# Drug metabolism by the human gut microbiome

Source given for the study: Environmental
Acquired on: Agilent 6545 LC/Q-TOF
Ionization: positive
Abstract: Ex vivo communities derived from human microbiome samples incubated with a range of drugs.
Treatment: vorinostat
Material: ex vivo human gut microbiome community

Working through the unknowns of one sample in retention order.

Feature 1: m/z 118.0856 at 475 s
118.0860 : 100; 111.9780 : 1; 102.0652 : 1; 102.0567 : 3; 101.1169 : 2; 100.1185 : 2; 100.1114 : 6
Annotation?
Tentative composition C5H12NO2+. This scan alone may not settle the call.

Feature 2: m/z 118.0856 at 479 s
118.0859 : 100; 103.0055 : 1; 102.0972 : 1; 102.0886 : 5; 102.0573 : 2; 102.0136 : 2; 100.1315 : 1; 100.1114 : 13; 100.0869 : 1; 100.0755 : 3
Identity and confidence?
Tentative composition C5H12NO2+.

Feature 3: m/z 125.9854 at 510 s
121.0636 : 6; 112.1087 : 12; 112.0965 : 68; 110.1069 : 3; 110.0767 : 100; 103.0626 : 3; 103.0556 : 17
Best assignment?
Likely inorganic or metal-containing ion. This scan alone may not settle the call.

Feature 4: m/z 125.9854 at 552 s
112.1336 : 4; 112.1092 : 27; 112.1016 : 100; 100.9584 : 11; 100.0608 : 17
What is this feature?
Likely inorganic or metal-containing ion. This scan alone may not settle the call.
